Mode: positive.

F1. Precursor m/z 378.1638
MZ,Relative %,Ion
378.1636,100,C16H25N3NaO6+ (precursor)
360.1532,64,C16H23N3NaO5+ loss of H2O
302.1113,58,C13H17N3NaO4+ loss of C3H8O2
219.0742,15,C9H12N2NaO3+
361.1563,8,
294.1441,6,
203.0788,6,C9H12N2NaO2+
355.1951,6,
274.1167,6,C12H17N3NaO3+
303.1139,5,
122.0965,4,C8H12N+
277.1161,4,C12H18N2NaO4+
236.1003,3,C9H15N3NaO3+
207.0988,2,
Result: Likely formula C16H25N3O6 ([M+Na]+, ion C16H25N3NaO6+). Estimated probability 0.77. Observed at 0.8 min.

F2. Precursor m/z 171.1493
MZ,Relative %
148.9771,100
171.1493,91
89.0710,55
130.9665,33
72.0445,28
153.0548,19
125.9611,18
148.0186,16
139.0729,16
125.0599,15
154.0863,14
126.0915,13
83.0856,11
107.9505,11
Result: Ion formula probably C9H19N2O+. Observed at 0.8 min.

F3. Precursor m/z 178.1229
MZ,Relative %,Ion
178.1226,100,C11H16NO+ (precursor)
161.0598,42,
119.0493,36,C8H7O+ loss of C3H9N
133.0650,20,C9H9O+ loss of C2H7N
58.0655,15,C3H8N+
150.0914,13,C9H12NO+ loss of C2H4
160.0757,10,
91.0543,10,C7H7+ loss of C4H9NO
136.0759,9,C8H10NO+ loss of C3H6
105.0700,8,C8H9+ loss of C3H7NO
160.0401,8,
137.0600,7,
95.0492,6,C6H7O+ loss of C5H9N
133.1014,6,C10H13+ loss of CH3NO
Result: Composition C11H16NO+; not identified further. Estimated probability 0.96. Observed at 0.8 min.
Possible structures for C11H16NO [M]+ (probability): (2-formylphenyl)methyl-trimethylazanium, C[N+](C)(C)Cc1ccccc1C=O (25%) | trimethyl(phenacyl)azanium, C[N+](C)(C)CC(=O)c1ccccc1 (4%) | (3-formylphenyl)methyl-trimethylazanium, C[N+](C)(C)Cc1cccc(C=O)c1 (3%) | none of these (68%)

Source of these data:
Organism or sample type: Alternaria
MS platform: Q Exactive
Method: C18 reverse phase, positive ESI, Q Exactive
Time: 3 weeks
Material: fungal culture extract
Extract: ethyl acetate
Title: Chemical and Genetic Fungal Diversity
MassIVE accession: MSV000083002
